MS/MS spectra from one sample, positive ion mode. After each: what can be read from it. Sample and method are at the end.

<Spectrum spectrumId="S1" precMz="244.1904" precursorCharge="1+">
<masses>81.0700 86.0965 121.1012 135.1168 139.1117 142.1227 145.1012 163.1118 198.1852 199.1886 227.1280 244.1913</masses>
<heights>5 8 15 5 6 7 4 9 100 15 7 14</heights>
<assignment>"C6H9+" "" "C9H13+" "C10H15+" "C9H15O+" "" "C11H13+ loss of C2H13NO3" "C11H15O+ loss of C2H11NO2" "C12H24NO+ loss of CH2O2" "" "" "precursor"</assignment>
</Spectrum>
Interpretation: Ion formula C13H26NO3+; adduct and structure open. A better scan would help confirm this. RT = 140 s

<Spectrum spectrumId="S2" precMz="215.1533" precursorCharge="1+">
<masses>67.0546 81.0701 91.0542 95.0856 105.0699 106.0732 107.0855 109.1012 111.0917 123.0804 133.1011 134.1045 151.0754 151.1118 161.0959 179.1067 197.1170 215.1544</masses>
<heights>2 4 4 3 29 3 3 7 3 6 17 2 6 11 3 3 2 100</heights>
<assignment>"C5H7+" "C6H9+" "C7H7+" "C7H11+" "C8H9+" "" "C8H11+" "C8H13+" "C6H11N2+" "" "C10H13+ loss of C4H6N2" "" "" "" "" "" "" "precursor"</assignment>
</Spectrum>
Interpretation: Ion formula probably C14H19N2+. This spectrum alone may not be enough to confirm it. RT = 137 s

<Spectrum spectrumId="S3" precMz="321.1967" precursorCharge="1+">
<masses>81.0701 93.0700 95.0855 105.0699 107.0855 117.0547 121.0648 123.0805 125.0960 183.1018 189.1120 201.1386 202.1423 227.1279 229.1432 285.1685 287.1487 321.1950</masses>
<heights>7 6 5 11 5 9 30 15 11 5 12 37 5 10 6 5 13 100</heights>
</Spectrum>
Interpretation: Candidate ion formulas, none certain: C21H25N2O+, score 0.10. Low-mass fragments fit 117.0547 C5H9O3+, 107.0855 C8H11+, 105.0699 C8H9+, 95.0855 C7H11+, 93.0700 C7H9+, 81.0701 C6H9+. RT = 156 s

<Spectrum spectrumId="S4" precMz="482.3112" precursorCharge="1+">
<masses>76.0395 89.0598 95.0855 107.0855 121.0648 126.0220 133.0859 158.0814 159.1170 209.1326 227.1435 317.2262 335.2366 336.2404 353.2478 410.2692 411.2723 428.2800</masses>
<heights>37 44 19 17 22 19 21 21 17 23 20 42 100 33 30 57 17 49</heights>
<assignment>"C2H6NO2+" "" "C7H11+" "C8H11+" "C8H9O+" "" "" "C7H12NO3+" "C12H15+" "C16H17+" "C16H19O+" "C24H29+" "C24H31O+" "" "C24H33O2+" "C26H36NO3+ loss of H8O4" "" "C26H38NO4+ loss of 3 H2O"</assignment>
</Spectrum>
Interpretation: C26H44NO7+; most likely C26H43NO7 as [M+H]+. No structure assigned. Class: Steroids and steroid derivatives. RT = 156 s

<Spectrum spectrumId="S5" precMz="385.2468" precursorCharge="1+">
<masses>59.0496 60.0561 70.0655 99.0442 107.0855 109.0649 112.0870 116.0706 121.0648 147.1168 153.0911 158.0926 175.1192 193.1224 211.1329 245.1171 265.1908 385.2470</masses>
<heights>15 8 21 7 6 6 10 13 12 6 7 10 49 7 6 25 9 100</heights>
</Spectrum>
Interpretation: Candidate ion formulas, none certain: C23H33N2O3+, score 0.12. Low-mass fragments fit 147.1168 C11H15+, 116.0706 C5H10NO2+, 107.0855 C8H11+, 70.0655 C4H8N+, 59.0496 C3H7O+. Commonly read as 70.0655 (proline immonium), though other structures fit. RT = 157 s

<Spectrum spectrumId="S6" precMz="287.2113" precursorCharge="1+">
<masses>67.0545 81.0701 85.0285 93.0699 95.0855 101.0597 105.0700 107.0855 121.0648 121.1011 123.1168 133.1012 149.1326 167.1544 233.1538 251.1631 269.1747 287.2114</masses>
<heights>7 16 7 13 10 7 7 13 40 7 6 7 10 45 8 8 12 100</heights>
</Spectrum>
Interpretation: Candidate ion formulas, none certain: C18H27N2O+, score 0.13. Low-mass fragments fit 167.1544 C10H19N2+, 149.1326 C11H17+, 133.1012 C10H13+, 123.1168 C9H15+, 121.1011 C9H13+, 107.0855 C8H11+, 105.0700 C8H9+, 95.0855 C7H11+, 93.0699 C7H9+, 85.0285 C4H5O2+, 81.0701 C6H9+, 67.0545 C5H7+. RT = 168 s

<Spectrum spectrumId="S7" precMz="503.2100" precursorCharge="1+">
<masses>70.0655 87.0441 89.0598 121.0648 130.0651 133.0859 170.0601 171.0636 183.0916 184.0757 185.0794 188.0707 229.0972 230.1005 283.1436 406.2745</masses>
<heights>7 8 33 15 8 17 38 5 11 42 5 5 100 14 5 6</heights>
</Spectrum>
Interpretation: Low-mass fragments fit 130.0651 C9H8N+, 89.0598 C4H9O2+, 87.0441 C4H7O2+, 70.0655 C4H8N+. Commonly read as 89.0598 (polyethylene glycol unit), though other structures fit. RT = 140 s

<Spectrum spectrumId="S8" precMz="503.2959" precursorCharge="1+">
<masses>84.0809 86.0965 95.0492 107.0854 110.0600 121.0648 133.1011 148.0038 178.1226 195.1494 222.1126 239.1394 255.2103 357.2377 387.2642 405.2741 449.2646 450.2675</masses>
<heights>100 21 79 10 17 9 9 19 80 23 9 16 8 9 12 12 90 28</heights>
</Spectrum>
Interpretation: Candidate ion formulas, none certain: C24H43N2O9+, score 0.17. Precursor loses 3 H2O to 449.2646. Low-mass fragments fit 133.1011 C10H13+, 107.0854 C8H11+, 86.0965 C5H12N+, 84.0809 C5H10N+. Commonly read as 86.0965 (leucine or isoleucine immonium), 84.0809 (lysine or pipecolate immonium), though other structures fit. RT = 162 s

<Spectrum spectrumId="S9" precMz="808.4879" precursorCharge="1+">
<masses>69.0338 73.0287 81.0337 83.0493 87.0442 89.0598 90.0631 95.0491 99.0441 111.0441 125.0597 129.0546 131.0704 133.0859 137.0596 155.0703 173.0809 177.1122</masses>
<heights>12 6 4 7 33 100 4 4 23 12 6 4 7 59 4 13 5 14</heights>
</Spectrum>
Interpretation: Low-mass fragments fit 89.0598 C4H9O2+, 87.0442 C4H7O2+, 73.0287 C3H5O2+, 69.0338 C4H5O+. Commonly read as 89.0598 (polyethylene glycol unit), though other structures fit. RT = 134 s

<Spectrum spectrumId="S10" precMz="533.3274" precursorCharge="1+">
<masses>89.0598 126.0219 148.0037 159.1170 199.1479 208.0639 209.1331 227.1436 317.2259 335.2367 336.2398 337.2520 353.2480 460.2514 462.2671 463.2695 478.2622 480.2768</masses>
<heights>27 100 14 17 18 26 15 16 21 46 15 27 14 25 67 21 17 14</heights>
<assignment>"" "C2H8NO3S+" "" "C12H15+" "C15H19+" "C7H14NO4S+" "" "C16H19O+" "C16H33N2O2S+" "" "" "" "" "C23H40O7S+•" "C26H40NO4S+ loss of H9NO3" "" "" "C26H42NO5S+ loss of 2 H2O + NH3"</assignment>
</Spectrum>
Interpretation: [M+NH4]+ of C26H45NO7S; probably Taurocholic acid, CC(CCC(=O)NCCS(=O)(=O)O)C1CCC2C3C(O)CC4CC(O)CCC4(C)C3CC(O)C12C or a near isomer. Class: Steroids and steroid derivatives. RT = 151 s.
Chance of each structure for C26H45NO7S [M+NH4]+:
- CC(CCC(=O)NCCS(=O)(=O)O)C1CCC2C3(O)CCC4CC(O)CCC4(C)C3CC(O)C12C 0.07
- Taurocholic acid, CC(CCC(=O)NCCS(=O)(=O)O)C1CCC2C3C(O)CC4CC(O)CCC4(C)C3CC(O)C12C 0.04
- taurohyocholic acid, CC(CCC(=O)NCCS(=O)(=O)O)C1CCC2C3C(O)C(O)C4CC(O)CCC4(C)C3CCC12C 0.04
- something else 0.85

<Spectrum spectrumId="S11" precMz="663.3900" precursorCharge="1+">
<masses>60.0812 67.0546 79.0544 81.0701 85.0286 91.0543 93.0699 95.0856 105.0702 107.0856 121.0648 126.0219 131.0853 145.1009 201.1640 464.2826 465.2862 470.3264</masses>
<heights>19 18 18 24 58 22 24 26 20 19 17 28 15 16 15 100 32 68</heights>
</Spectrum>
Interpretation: Low-mass fragments fit 145.1009 C11H13+, 131.0853 C10H11+, 107.0856 C8H11+, 105.0702 C8H9+, 95.0856 C7H11+, 93.0699 C7H9+, 91.0543 C7H7+, 85.0286 C4H5O2+, 81.0701 C6H9+, 79.0544 C6H7+, 67.0546 C5H7+, 60.0812 C3H10N+. Commonly read as 91.0543 (benzyl or tropylium), 85.0286 (the acylcarnitine marker), though other structures fit. RT = 179 s

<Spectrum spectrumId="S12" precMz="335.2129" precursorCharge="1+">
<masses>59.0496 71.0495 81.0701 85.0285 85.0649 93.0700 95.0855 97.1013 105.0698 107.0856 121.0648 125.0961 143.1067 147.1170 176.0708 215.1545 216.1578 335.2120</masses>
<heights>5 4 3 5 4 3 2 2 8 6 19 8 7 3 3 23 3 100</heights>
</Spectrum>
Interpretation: Low-mass fragments fit 147.1170 C11H15+, 107.0856 C8H11+, 105.0698 C8H9+, 97.1013 C7H13+, 95.0855 C7H11+, 93.0700 C7H9+, 85.0285 C4H5O2+, 81.0701 C6H9+, 71.0495 C4H7O+, 59.0496 C3H7O+. RT = 161 s

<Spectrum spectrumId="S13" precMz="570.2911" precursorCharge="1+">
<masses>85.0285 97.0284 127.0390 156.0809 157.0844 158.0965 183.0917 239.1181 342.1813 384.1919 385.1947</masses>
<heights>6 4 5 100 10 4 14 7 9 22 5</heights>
<assignment>"C4H5O2+" "C5H5O2+" "C6H7O3+" "C11H10N+" "" "C11H12N+" "C12H11N2+" "C15H15N2O+" "C19H24N3O3+" "C21H26N3O4+" ""</assignment>
</Spectrum>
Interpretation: Ion formula probably C29H40N5O7+. RT = 155 s

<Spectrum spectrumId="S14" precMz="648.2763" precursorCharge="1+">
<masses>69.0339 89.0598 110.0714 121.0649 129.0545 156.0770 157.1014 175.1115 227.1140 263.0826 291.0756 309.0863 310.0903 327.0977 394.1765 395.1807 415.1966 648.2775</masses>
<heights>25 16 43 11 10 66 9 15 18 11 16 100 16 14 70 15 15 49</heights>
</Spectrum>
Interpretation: Low-mass fragments fit 157.1014 C12H13+, 89.0598 C4H9O2+, 69.0339 C4H5O+. Commonly read as 89.0598 (polyethylene glycol unit), though other structures fit. RT = 158 s

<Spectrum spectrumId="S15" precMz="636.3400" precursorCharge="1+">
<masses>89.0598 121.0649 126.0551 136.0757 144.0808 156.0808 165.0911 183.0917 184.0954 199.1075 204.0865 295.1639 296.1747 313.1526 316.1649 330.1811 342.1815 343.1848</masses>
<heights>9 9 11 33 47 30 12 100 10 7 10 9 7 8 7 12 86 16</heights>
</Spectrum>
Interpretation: Low-mass fragments fit 156.0808 C11H10N+, 144.0808 C10H10N+, 89.0598 C4H9O2+. RT = 173 s

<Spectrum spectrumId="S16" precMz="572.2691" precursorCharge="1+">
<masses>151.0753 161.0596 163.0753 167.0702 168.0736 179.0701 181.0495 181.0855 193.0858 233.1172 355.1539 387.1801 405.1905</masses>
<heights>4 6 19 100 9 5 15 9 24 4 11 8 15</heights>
<assignment>"C9H11O2+" "C10H9O2+" "C10H11O2+" "C9H11O3+" "" "C10H11O3+" "C9H9O4+" "C10H13O3+" "C11H13O3+" "C14H17O3+" "" "" "C22H29O7+"</assignment>
</Spectrum>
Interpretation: [M+NH4]+ of C27H38O12; a weak lead is Ssioriside, COc1cc(CC(CO)C(COC2OCC(O)C(O)C2O)Cc2cc(OC)c(O)c(OC)c2)cc(OC)c1O or something close to it. Class: Lignan glycosides. RT = 132 s.
Chance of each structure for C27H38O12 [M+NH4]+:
- Ssioriside, COc1cc(CC(CO)C(COC2OCC(O)C(O)C2O)Cc2cc(OC)c(O)c(OC)c2)cc(OC)c1O 0.69
- something else 0.31

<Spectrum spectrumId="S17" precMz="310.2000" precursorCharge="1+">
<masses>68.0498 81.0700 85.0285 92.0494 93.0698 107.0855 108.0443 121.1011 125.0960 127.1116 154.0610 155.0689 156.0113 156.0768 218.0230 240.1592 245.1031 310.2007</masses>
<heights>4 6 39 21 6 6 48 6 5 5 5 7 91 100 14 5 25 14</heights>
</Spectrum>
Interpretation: Ion formula C17H28NO4+; adduct and structure open. A better scan would help confirm this. RT = 153 s

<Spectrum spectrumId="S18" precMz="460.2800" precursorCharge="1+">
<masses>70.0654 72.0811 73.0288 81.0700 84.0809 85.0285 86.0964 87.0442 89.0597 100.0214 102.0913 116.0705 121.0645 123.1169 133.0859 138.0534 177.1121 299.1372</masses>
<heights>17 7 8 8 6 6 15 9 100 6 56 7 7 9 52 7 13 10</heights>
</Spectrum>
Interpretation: Candidate ion formulas, none certain: C25H38N3O5+, score 0.19; C21H44NNaO6P+, score 0.16. Low-mass fragments fit 123.1169 C9H15+, 116.0705 C5H10NO2+, 89.0597 C4H9O2+, 87.0442 C4H7O2+, 86.0964 C5H12N+, 85.0285 C4H5O2+, 84.0809 C5H10N+, 81.0700 C6H9+, 73.0288 C3H5O2+, 72.0811 C4H10N+, 70.0654 C4H8N+. Commonly read as 89.0597 (polyethylene glycol unit), 86.0964 (leucine or isoleucine immonium), 70.0654 (proline immonium), though other structures fit. RT = 130 s

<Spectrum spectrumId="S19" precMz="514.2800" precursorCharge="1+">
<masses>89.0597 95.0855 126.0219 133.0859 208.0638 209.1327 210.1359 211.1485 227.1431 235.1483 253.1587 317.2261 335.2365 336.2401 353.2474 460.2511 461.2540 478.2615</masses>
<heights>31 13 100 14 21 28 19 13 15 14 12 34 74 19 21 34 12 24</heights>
<assignment>"" "C7H11+" "C2H8NO3S+" "" "C7H14NO4S+" "C16H17+" "" "C16H19+" "C16H19O+" "C18H19+" "C18H21O+" "C24H29+" "C24H31O+" "" "C24H33O2+" "C26H38NO4S+ loss of 3 H2O" "" "C26H40NO5S+ loss of 2 H2O"</assignment>
</Spectrum>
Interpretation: Tentatively 7-oxo-taurodeoxycholate, CC(CCC(=O)NCCS(=O)(=O)O)C1CCC2C3C(=O)CC4CC(O)CCC4(C)C3CC(O)C12C (C26H43NO7S, [M+H]+). Class: Steroids and steroid derivatives. RT = 151 s.
Chance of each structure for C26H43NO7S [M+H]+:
- 7-oxo-taurodeoxycholate, CC(CCC(=O)NCCS(=O)(=O)O)C1CCC2C3C(=O)CC4CC(O)CCC4(C)C3CC(O)C12C 0.52
- something else 0.48

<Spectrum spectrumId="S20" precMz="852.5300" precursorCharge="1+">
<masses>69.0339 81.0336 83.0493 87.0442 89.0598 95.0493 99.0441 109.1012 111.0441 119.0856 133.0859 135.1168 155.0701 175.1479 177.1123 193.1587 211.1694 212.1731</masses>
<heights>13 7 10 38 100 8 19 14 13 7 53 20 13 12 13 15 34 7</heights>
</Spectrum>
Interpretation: Low-mass fragments fit 135.1168 C10H15+, 119.0856 C9H11+, 109.1012 C8H13+, 89.0598 C4H9O2+, 87.0442 C4H7O2+, 69.0339 C4H5O+. Commonly read as 89.0598 (polyethylene glycol unit), though other structures fit. RT = 137 s

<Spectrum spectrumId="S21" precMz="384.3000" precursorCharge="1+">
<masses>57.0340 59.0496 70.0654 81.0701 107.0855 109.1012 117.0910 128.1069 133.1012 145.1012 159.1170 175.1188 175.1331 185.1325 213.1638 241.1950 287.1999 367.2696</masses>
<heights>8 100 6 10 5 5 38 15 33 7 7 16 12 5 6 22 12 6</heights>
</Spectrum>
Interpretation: Low-mass fragments fit 159.1170 C12H15+, 145.1012 C11H13+, 133.1012 C10H13+, 109.1012 C8H13+, 107.0855 C8H11+, 81.0701 C6H9+, 70.0654 C4H8N+, 59.0496 C3H7O+, 57.0340 C3H5O+. RT = 160 s

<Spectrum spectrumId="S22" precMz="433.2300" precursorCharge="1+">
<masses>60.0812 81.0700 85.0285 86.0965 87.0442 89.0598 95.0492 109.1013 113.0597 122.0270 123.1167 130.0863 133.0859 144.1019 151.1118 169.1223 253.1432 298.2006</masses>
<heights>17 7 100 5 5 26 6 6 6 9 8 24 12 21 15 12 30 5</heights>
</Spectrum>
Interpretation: Low-mass fragments fit 123.1167 C9H15+, 109.1013 C8H13+, 89.0598 C4H9O2+, 87.0442 C4H7O2+, 86.0965 C5H12N+, 85.0285 C4H5O2+, 81.0700 C6H9+, 60.0812 C3H10N+. Commonly read as 89.0598 (polyethylene glycol unit), 85.0285 (the acylcarnitine marker), though other structures fit. RT = 128 s

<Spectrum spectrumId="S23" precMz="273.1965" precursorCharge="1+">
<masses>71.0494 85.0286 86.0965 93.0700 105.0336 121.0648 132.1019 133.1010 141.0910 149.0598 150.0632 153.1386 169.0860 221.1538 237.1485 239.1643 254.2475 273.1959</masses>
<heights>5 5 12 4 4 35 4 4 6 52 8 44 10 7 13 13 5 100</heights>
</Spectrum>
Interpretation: Low-mass fragments fit 153.1386 C9H17N2+, 133.1010 C10H13+, 93.0700 C7H9+, 86.0965 C5H12N+, 71.0494 C4H7O+. Commonly read as 86.0965 (leucine or isoleucine immonium), though other structures fit. RT = 155 s

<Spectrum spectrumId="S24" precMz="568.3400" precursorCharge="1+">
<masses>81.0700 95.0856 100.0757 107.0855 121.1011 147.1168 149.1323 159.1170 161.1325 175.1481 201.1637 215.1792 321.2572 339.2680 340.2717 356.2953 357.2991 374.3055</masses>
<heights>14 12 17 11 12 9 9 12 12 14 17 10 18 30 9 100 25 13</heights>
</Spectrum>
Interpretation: Candidate ion formulas, none certain: C30H51NO7P+, score 0.44. Low-mass fragments fit 161.1325 C12H17+, 159.1170 C12H15+, 149.1323 C11H17+, 147.1168 C11H15+, 121.1011 C9H13+, 107.0855 C8H11+, 95.0856 C7H11+, 81.0700 C6H9+. RT = 180 s

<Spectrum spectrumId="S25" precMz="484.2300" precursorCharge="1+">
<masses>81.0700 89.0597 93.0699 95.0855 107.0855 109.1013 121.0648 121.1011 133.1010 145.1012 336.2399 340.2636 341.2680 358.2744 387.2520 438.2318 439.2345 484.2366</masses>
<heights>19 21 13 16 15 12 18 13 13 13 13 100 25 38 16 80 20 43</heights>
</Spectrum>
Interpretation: Low-mass fragments fit 145.1012 C11H13+, 133.1010 C10H13+, 121.1011 C9H13+, 109.1013 C8H13+, 107.0855 C8H11+, 95.0855 C7H11+, 93.0699 C7H9+, 89.0597 C4H9O2+, 81.0700 C6H9+. Commonly read as 89.0597 (polyethylene glycol unit), though other structures fit. RT = 157 s

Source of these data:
Sample origin: Homo sapiens
Instrument: Q Exactive
Time: day 9
Method: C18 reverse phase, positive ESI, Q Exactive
Extract: ethanol-water (9:1)
Material: feces
